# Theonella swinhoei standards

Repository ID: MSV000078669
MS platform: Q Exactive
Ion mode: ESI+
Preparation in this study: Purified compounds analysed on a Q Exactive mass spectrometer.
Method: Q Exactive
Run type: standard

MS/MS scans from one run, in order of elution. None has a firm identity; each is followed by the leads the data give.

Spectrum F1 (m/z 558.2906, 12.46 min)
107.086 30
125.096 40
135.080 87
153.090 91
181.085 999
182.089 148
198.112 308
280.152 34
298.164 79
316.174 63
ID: No confident formula. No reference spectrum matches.

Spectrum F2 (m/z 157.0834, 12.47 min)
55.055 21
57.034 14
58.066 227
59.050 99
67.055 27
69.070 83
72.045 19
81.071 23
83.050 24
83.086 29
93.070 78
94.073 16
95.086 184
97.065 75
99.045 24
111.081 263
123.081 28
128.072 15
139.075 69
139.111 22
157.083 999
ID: Best ion formula, uncertain: C6H14NaO3+. This spectrum alone may not be enough to confirm it.

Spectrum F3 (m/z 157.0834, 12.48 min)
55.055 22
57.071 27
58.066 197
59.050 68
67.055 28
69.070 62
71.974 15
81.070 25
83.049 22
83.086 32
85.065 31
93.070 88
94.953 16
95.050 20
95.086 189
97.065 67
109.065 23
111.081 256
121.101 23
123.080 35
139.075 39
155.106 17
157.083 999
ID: Low-mass fragments fit 85.065 C5H9O+, 83.049 C5H7O+, 59.050 C3H7O+, 57.071 C4H9+. No confident formula. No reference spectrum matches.

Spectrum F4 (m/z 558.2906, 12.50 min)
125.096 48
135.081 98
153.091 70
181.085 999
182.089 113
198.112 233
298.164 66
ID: Low-mass fragments fit 135.081 C9H11O+. No confident formula. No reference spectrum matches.

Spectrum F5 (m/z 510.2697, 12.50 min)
81.071 123 C6H9+
83.050 85 C5H7O+
85.065 144 C5H9O+
95.086 416 C7H11+
107.086 103 C8H11+
109.065 156 C7H9O+
109.101 93 C8H13+
121.065 83 C8H9O+
123.081 120 C8H11O+
125.060 124 C7H9O2+
135.080 261 C9H11O+
137.096 75 C9H13O+
139.058 73
139.075 114 C8H11O2+
145.101 109 C11H13+
151.075 414 C9H11O2+
153.091 99 C9H13O2+
163.075 111 C10H11O2+
165.092 86 C10H13O2+
179.070 354 C10H11O3+
180.101 635
181.086 999 C10H13O3+
182.089 85
192.101 359
197.081 861 C10H13O4+
198.112 295
266.174 130
282.168 108
ID: Best ion formula, uncertain: C26H40NO9+.

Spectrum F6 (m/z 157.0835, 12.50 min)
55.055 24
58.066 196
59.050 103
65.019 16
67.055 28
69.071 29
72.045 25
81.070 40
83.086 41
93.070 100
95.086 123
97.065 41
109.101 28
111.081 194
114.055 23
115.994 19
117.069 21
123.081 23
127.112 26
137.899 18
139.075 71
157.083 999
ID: Low-mass fragments fit 114.055 C5H8NO2+, 59.050 C3H7O+. No confident formula. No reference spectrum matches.

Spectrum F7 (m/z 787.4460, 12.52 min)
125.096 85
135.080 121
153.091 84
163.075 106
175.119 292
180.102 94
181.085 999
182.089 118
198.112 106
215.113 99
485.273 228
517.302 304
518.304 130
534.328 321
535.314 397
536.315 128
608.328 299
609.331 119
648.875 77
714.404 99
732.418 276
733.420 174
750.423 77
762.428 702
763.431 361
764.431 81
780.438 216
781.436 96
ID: Precursor loses 3 H2O to 733.420. Low-mass fragments fit 125.096 C8H13O+. No confident formula. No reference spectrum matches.

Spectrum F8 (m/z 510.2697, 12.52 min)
69.034 71 C4H5O+
81.070 74 C6H9+
83.050 77 C5H7O+
85.065 77 C5H9O+
93.070 85 C7H9+
95.086 150 C7H11+
107.086 85 C8H11+
109.065 77 C7H9O+
111.081 93 C7H11O+
119.085 76 C9H11+
123.080 143 C8H11O+
135.080 410 C9H11O+
151.075 354 C9H11O2+
153.091 77 C9H13O2+
163.075 289 C10H11O2+
165.090 138
173.827 75
179.070 403 C10H11O3+
180.102 696 C10H14NO2+
181.086 999 C10H13O3+
182.089 98
192.102 327 C11H14NO2+
197.080 626
198.113 142 C10H16NO3+
214.107 90
266.173 115
282.169 170
482.113 89
ID: Best ion formula, uncertain: C26H40NO9+.

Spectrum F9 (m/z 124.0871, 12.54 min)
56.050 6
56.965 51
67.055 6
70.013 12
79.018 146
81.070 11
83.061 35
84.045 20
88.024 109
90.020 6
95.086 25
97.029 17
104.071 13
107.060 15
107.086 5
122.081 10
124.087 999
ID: Best ion formula, uncertain: C6H10N3+. This spectrum alone may not be enough to confirm it.

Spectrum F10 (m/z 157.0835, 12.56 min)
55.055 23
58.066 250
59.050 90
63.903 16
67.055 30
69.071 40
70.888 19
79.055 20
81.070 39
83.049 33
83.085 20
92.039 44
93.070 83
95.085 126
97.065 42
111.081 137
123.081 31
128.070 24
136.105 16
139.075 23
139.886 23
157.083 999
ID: Low-mass fragments fit 83.049 C5H7O+, 59.050 C3H7O+. No confident formula. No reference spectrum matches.

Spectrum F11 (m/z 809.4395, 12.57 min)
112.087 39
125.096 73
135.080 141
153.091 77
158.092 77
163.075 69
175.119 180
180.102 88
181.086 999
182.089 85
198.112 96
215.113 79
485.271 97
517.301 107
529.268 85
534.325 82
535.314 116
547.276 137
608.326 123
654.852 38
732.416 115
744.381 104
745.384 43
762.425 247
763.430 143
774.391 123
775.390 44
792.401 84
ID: Low-mass fragments fit 158.092 C6H12N3O2+, 125.096 C8H13O+. No confident formula. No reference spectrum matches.

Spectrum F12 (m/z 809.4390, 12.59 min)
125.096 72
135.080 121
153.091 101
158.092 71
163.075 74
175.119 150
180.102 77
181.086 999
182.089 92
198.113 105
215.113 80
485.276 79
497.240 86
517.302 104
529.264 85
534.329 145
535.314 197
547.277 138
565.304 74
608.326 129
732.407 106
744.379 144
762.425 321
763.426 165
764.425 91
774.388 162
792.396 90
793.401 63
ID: Low-mass fragments fit 158.092 C6H12N3O2+, 125.096 C8H13O+. No confident formula. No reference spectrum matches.

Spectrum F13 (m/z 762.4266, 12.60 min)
107.086 59 C8H11+
112.087 53 C5H10N3+
125.096 82 C8H13O+
135.080 141 C9H11O+
153.091 97 C9H13O2+
158.092 65 C6H12N3O2+
163.075 96
175.119 194 C6H15N4O2+
180.102 67 C10H14NO2+
181.086 999 C10H13O3+
182.089 87
192.102 35
198.112 68 C10H16NO3+
215.113 47 C8H15N4O3+
485.275 120
486.278 50
517.300 185
518.304 61
534.328 160
535.314 211
536.317 52
565.320 43
608.327 128
609.335 56
700.388 49
732.417 130 C37H58N5O10+ (CH2O lost)
733.422 64
762.427 256 C38H60N5O11+ (precursor)
ID: Best ion formula, uncertain: C38H60N5O11+.

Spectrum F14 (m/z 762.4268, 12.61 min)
107.086 69 C8H11+
112.087 57 C5H10N3+
125.096 93 C8H13O+
135.080 151 C9H11O+
153.091 83 C9H13O2+
158.093 65 C6H12N3O2+
163.075 79
175.119 177 C6H15N4O2+
180.101 72
181.085 999 C10H13O3+
182.089 84
198.112 84
215.114 52 C8H15N4O3+
467.266 42
485.275 175
517.300 200
518.306 70
534.328 189
535.314 214
536.315 69
565.323 54 C28H45N4O8+
608.327 173
609.329 67
700.391 49 C36H54N5O9+ (C2H6O2 lost)
714.403 43
732.418 153 C37H58N5O10+ (CH2O lost)
733.423 77
762.425 290 C38H60N5O11+ (precursor)
ID: Best ion formula, uncertain: C38H60N5O11+.

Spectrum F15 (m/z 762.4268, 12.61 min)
107.086 53 C8H11+
112.087 61 C5H10N3+
125.096 98 C8H13O+
135.080 174 C9H11O+
137.096 35
153.091 89 C9H13O2+
158.092 64 C6H12N3O2+
163.075 92 C10H11O2+
175.119 231 C6H15N4O2+
180.101 54
181.086 999 C10H13O3+
182.089 117
198.112 75
215.114 50 C8H15N4O3+
485.274 149
486.278 60
517.300 212
518.305 92
534.328 196
535.315 219
536.315 95
608.327 175
609.334 62
700.387 42
714.405 47
732.416 125
733.418 65
762.426 289 C38H60N5O11+ (precursor)
ID: Best ion formula, uncertain: C38H60N5O11+.

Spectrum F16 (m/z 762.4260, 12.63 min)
107.086 71 C8H11+
125.096 87 C8H13O+
135.080 163 C9H11O+
153.091 107 C9H13O2+
158.092 106 C6H12N3O2+
163.075 98 C10H11O2+
175.119 251 C6H15N4O2+
180.101 56
181.085 999
182.089 130
198.112 71
215.113 74
485.275 183 C25H41O9+
486.279 51
517.300 245
518.302 75
534.328 188
535.313 270
536.317 57
565.318 51 C34H45O7+
608.328 185 C29H46N5O9+
609.328 88 C32H49O11+
700.387 59
714.405 30
732.417 145 C37H58N5O10+ (CH2O lost)
733.417 67
762.428 357 C38H60N5O11+ (precursor)
ID: Best ion formula, uncertain: C38H60N5O11+.

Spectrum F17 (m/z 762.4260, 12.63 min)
107.085 71 C8H11+
112.087 64 C5H10N3+
125.096 85 C8H13O+
135.080 176 C9H11O+
153.091 126 C9H13O2+
158.092 55 C6H12N3O2+
163.075 94 C10H11O2+
175.119 237 C6H15N4O2+
180.102 54 C10H14NO2+
181.086 999 C10H13O3+
182.089 118
198.112 87
215.113 53
467.266 43
485.273 169 C20H41N2O11+
486.276 51
517.301 246
518.304 80
534.328 226
535.313 249
536.315 108
565.324 45 C28H45N4O8+
608.327 183
609.330 68
714.405 59
732.419 157 C37H58N5O10+ (CH2O lost)
733.418 68
762.427 257 C38H60N5O11+ (precursor)
ID: Best ion formula, uncertain: C38H60N5O11+.

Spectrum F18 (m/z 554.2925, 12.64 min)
181.086 463 C10H13O3+
182.089 46
198.112 109
295.150 291 C23H19+
296.154 34
325.162 195 C15H26NaO6+
326.162 30
342.190 40 C15H29NNaO6+
368.167 395 C16H27NNaO7+
369.169 67
522.267 999 C25H41NNaO9+ (CH4O lost)
523.269 348
ID: [M+Na]+ of C26H45NO10; best candidate, uncertain: C=C1CC(OC)(C(O)C(=O)NC2OCOC3C2OC(CC(COC)OC)C(C)(C)C3OC)OC(C)C1C.
Possible structures for C26H45NO10 [M+Na]+ (probability): C=C1CC(OC)(C(O)C(=O)NC2OCOC3C2OC(CC(COC)OC)C(C)(C)C3OC)OC(C)C1C (0.58); something else (0.42)

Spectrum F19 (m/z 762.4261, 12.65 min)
107.085 65 C8H11+
112.087 60 C5H10N3+
125.096 71 C8H13O+
135.080 156 C9H11O+
153.091 87 C9H13O2+
158.092 63 C6H12N3O2+
163.075 110 C8H9N3O+•
175.119 238 C6H15N4O2+
180.101 64
181.086 999 C10H13O3+
182.089 104
198.112 105 C10H16NO3+
215.113 115 C8H15N4O3+
485.277 162
486.277 55 C18H40N5O10+
517.302 250
518.302 77
530.293 44
534.330 247
535.314 266
536.315 85
565.318 45 C34H45O7+
608.327 195
609.330 77
714.401 48
732.412 154
733.415 61
762.427 352 C38H60N5O11+ (precursor)
ID: Best ion formula, uncertain: C38H60N5O11+.
